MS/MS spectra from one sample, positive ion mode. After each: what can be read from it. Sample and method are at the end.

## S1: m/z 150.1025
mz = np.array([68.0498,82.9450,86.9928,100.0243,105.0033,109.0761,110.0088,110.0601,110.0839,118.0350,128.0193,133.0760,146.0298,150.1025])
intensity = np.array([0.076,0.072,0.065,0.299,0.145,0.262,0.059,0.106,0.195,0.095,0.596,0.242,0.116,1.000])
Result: Ion formula C8H12N3+; adduct and structure open. RT 441 s.

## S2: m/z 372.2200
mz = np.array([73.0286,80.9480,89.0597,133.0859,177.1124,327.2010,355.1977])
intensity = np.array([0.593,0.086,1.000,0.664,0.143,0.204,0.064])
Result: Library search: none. Formula candidates: C19H34NO4S+ (59% of fragment height). If right, neutral C19H33NO4S, [M+H]+. Low-mass fragments fit 89.0597 C4H9O2+, 73.0286 C3H5O2+. Often a marker: 89.0597 (polyethylene glycol unit); isomers are possible. RT 421 s.

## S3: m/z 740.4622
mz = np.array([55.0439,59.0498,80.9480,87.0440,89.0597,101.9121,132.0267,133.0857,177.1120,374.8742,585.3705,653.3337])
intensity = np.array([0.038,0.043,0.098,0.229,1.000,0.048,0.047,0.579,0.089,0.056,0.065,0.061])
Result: [M+NH4]+ of C32H66O17, probably HO-PEG16-OH, OCCOCCOCCOCCOCCOCCOCCOCCOCCOCCOCCOCCOCCOCCOCCOCCO. Likely class: Organooxygen compounds. Confidence 0.82. RT 373 s.
Annotated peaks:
  59.0498 C3H7O+
  87.0440 C4H7O2+
  89.0597 C4H9O2+
  177.1120 C8H17O4+
Structure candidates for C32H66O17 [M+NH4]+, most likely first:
  82% HO-PEG16-OH, OCCOCCOCCOCCOCCOCCOCCOCCOCCOCCOCCOCCOCCOCCOCCOCCO
  18% something else

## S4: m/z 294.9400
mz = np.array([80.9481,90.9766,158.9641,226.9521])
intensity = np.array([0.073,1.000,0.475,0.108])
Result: Likely inorganic or metal-containing ion. Confidence 0.80. RT 445 s.

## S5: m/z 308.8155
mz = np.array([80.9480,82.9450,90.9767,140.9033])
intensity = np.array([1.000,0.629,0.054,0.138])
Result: Likely inorganic or metal-containing ion. Confidence 0.80. RT 357 s.

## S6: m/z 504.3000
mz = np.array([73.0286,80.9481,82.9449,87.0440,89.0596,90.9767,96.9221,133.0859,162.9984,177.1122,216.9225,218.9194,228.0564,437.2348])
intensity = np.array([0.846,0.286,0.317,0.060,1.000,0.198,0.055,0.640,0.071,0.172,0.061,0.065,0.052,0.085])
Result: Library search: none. No formula scored well. Low-mass fragments fit 89.0596 C4H9O2+, 87.0440 C4H7O2+, 73.0286 C3H5O2+. Often a marker: 89.0596 (polyethylene glycol unit); isomers are possible. RT 431 s.

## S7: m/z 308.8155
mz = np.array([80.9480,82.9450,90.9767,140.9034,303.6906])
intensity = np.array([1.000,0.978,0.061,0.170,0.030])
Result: Likely inorganic or metal-containing ion. Confidence 0.80. RT 456 s.

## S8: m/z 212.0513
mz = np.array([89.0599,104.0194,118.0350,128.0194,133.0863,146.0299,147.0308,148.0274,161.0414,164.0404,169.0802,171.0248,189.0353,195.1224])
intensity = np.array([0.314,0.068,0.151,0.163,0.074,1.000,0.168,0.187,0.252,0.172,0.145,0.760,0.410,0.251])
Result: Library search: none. No formula scored well. Low-mass fragments fit 89.0599 C4H9O2+. Often a marker: 89.0599 (polyethylene glycol unit); isomers are possible. RT 393 s.

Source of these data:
Source given for the study: environmental samples
MS platform: Q Exactive
Preparation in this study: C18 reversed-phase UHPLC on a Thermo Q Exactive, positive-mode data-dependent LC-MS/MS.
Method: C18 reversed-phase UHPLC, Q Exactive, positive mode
Dataset: EMP 500 Metabolomics
